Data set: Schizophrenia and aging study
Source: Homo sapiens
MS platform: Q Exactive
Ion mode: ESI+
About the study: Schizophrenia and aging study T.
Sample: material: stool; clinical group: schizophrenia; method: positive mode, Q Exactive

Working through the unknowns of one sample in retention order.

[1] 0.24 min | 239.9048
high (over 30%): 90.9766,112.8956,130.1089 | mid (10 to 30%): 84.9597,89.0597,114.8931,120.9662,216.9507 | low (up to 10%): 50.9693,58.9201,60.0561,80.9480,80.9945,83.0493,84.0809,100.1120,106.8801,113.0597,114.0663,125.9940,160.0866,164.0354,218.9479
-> No confident match or formula.

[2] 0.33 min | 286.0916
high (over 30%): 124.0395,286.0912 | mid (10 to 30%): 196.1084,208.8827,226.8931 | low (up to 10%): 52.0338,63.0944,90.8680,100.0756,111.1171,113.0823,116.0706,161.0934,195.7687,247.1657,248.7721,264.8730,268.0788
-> Best ion formula, uncertain: C11H13N5NaO3+. Another ion of the same compound would help confirm this. (p = 0.67).
Fragment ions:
- 100.0756 C5H10NO+
- 113.0823 C4H9N4+
- 116.0706 C5H10NO2+
- 124.0395 C6H6NO2+
- 286.0912 C11H13N5NaO3+ precursor

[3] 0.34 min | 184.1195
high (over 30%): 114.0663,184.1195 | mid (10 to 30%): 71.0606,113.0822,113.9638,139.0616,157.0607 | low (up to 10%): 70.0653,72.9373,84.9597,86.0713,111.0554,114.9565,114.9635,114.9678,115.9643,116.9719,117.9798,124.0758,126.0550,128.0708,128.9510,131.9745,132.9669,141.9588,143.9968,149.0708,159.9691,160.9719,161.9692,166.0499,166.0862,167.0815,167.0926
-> Best ion formula, uncertain: C7H14N5O+. This spectrum alone may not be enough to confirm it. (p = 0.82).
Fragment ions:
- 70.0653 C4H8N+
- 71.0606 C3H7N2+
- 86.0713 C3H8N3+ (C4H6N2O lost)
- 111.0554 C5H7N2O+ (C2H7N3 lost)
- 113.0822 C4H9N4+ (C3H5NO lost)
- 114.0663 C4H8N3O+ (C3H6N2 lost)
- 139.0616 C5H7N4O+ (C2H7N lost)
- 167.0926 C7H11N4O+ (NH3 lost)
- 184.1195 C7H14N5O+ precursor

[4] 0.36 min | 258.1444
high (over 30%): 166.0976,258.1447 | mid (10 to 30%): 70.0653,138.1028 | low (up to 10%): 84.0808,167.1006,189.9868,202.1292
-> Tentative formulas, best first: C11H20N3O4+, score 0.60. If right, neutral C11H19N3O4, [M+H]+. If C11H20N3O4+: main product ions: 166.0976 C8H12N3O+, 138.1028 C7H12N3+, 84.0808 C5H10N+, 70.0653 C4H8N+.

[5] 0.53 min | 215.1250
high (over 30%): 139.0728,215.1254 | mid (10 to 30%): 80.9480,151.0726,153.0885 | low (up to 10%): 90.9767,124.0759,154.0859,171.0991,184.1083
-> Likely formula C7H14N6O2 ([M+H]+, ion C7H15N6O2+). This spectrum alone may not be enough to confirm it. (p = 0.70).
Ranked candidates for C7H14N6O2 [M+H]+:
- 2-N,2-N-bis(methoxymethyl)-1,3,5-triazine-2,4,6-triamine, COCN(COC)c1nc(N)nc(N)n1, p=0.30
- 2-N,4-N-bis(methoxymethyl)-1,3,5-triazine-2,4,6-triamine, COCNc1nc(N)nc(NCOC)n1, p=0.21
- something else, p=0.49

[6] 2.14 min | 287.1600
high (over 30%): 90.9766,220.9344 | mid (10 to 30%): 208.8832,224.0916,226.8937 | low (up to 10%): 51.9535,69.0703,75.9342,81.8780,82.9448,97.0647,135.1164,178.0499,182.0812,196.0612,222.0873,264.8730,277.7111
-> Best ion formula, uncertain: C13H23N2O5+. Another ion of the same compound would help confirm this. Much of the strong signal is not assigned to this ion.

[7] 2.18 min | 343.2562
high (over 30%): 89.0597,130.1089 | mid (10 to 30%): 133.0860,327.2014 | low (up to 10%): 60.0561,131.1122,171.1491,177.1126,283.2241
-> Small ions: 133.0860 C6H13O3+, 89.0597 C4H9O2+.

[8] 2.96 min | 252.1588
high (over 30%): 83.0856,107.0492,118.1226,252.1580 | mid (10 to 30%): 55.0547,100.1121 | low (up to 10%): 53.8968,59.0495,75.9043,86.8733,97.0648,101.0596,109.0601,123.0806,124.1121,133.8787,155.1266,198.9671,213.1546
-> Tentative formulas, best first: C14H22NO3+, score 0.53. If right, neutral C14H21NO3, [M+H]+. If C14H22NO3+: fragments: 124.1121 C8H14N+, 123.0806 C8H11O+, 118.1226 C6H16NO+, 107.0492 C7H7O+, 101.0596 C5H9O2+, 100.1121 C6H14N+, 97.0648 C6H9O+, 83.0856 C6H11+, 59.0495 C3H7O+, 55.0547 C4H7+.
